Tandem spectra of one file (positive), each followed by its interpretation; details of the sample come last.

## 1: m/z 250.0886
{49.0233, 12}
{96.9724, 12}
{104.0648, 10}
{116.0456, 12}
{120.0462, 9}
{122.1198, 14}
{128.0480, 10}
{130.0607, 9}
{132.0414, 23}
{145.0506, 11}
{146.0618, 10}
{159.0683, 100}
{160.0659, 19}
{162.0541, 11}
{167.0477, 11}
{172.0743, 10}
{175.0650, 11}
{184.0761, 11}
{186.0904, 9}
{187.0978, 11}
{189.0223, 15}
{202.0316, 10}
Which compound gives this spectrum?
Formula candidates: C13H16NO2S+ (39% of fragment height). tR 4.1 min.

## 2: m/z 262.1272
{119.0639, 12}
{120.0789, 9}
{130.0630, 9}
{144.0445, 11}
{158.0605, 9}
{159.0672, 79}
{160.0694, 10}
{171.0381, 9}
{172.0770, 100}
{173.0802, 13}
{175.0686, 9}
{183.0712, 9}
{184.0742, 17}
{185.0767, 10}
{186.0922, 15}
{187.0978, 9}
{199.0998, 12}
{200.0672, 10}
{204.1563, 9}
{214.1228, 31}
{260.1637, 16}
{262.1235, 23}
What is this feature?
Mass differences fit CH4S to 214.1228. tR 4.6 min.

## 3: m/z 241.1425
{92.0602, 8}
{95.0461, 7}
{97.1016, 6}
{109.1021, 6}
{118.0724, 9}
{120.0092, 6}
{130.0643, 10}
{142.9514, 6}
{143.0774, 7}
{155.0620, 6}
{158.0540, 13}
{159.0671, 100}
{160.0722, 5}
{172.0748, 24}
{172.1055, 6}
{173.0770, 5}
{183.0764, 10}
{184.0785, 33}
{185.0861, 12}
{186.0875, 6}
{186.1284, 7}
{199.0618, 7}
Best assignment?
By mass alone: 130.0643 C9H8N+, 109.1021 C8H13+, 97.1016 C7H13+. tR 5.0 min.

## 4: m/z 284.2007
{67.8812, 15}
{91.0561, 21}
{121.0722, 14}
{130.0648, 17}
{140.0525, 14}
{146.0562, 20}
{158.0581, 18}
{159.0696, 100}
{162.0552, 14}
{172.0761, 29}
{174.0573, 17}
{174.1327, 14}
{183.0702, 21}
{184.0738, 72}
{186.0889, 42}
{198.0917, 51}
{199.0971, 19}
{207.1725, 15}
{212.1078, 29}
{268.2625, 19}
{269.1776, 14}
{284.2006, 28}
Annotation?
By mass alone: 130.0648 C9H8N+. Often a marker: 130.0648 (indole methylene); isomers are possible. tR 6.0 min.

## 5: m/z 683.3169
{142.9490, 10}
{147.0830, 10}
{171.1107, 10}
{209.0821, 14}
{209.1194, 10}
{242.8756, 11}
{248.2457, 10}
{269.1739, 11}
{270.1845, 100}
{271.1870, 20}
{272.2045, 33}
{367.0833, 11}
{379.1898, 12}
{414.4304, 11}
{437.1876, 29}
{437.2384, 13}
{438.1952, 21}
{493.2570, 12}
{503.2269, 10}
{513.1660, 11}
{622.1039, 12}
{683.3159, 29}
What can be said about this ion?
Ion formula probably C39H48NaO9+. This ion alone may not settle the call. tR 6.2 min.

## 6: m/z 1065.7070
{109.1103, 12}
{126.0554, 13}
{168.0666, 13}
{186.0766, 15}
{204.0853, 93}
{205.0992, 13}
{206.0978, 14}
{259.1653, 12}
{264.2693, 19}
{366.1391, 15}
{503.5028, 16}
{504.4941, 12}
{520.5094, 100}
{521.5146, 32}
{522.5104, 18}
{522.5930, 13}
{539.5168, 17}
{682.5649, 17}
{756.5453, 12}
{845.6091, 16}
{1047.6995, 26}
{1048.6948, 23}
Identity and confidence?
Ion C54H101N2O18+, likely [M+H]+ of C54H100N2O18; structure open. Class: Sphingolipids. tR 10.4 min.
Fragment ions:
- m/z 126.0554 C6H8NO2+
- m/z 186.0766 C8H12NO4+
- m/z 204.0853 C8H14NO5+
- m/z 259.1653 C12H23N2O4+
- m/z 264.2693 C18H34N+
- m/z 366.1391 C14H24NO10+
- m/z 682.5649 C40H76NO7+
- m/z 756.5453 C38H78NO13+
- m/z 845.6091 C45H85N2O12+
- m/z 1047.6995 C54H99N2O17+
- m/z 1048.6948 C54H100N2O17+•
Chance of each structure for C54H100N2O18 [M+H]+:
- GA2 d18:1/16:0, CCCCCCCCCCCCCC=CC(O)C(COC1OC(CO)C(OC2OC(CO)C(OC3OC(CO)C(O)C(O)C3NC(C)=O)C(O)C2O)C(O)C1O)NC(=O)CCCCCCCCCCCCCCC (0.20)
- CCCCCCCCCCCCCC=CC(O)C(COC1OC(CO)C(OC2OC(CO)C(O)C(OC3OC(CO)C(O)C(O)C3NC(C)=O)C2O)C(O)C1O)NC(=O)CCCCCCCCCCCCCCC (0.16)
- GA2 d20:1/14:0, CCCCCCCCCCCCCCCC=CC(O)C(COC1OC(CO)C(OC2OC(CO)C(OC3OC(CO)C(O)C(O)C3NC(C)=O)C(O)C2O)C(O)C1O)NC(=O)CCCCCCCCCCCCC (0.11)
- GA2 d18:0/16:1, CCCCCCC=CCCCCCCCC(=O)NC(COC1OC(CO)C(OC2OC(CO)C(OC3OC(CO)C(O)C(O)C3NC(C)=O)C(O)C2O)C(O)C1O)C(O)CCCCCCCCCCCCCCC (0.05)
- GA2 d20:0/14:1, CCCCC=CCCCCCCCC(=O)NC(COC1OC(CO)C(OC2OC(CO)C(OC3OC(CO)C(O)C(O)C3NC(C)=O)C(O)C2O)C(O)C1O)C(O)CCCCCCCCCCCCCCCCC (0.04)
- none of these (0.44)

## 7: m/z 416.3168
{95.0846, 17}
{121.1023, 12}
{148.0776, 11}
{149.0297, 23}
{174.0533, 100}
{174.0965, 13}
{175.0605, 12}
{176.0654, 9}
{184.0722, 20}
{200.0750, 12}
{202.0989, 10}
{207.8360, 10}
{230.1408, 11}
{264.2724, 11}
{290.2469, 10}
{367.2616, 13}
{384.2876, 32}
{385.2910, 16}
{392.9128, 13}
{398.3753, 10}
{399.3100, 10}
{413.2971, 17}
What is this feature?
Ion formula probably C26H42NO3+. tR 10.5 min.

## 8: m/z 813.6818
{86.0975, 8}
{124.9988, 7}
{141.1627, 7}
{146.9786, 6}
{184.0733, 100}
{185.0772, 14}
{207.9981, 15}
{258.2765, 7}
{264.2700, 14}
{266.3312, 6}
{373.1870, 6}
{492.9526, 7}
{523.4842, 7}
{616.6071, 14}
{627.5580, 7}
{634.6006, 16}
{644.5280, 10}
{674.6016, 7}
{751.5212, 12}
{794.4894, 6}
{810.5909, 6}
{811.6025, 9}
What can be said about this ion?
Ion C47H94N2O6P+, likely [M+H]+ of C47H93N2O6P; structure open. tR 12.7 min.
Fragment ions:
- m/z 141.1627 C10H21+
- m/z 184.0733 C5H15NO4P+
- m/z 264.2700 C18H34N+
- m/z 373.1870 C17H30N2O5P+
- m/z 523.4842 C32H63N2O3+

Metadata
Study organism: Pseudomonas aeruginosa group
Acquired on: maXis
Sample metadata: setting: pH 5; health: cystic fibrosis; material: sputum culture in artificial CF medium
Dataset: WinCF pH Experiments
Tags: cystic fibrosis
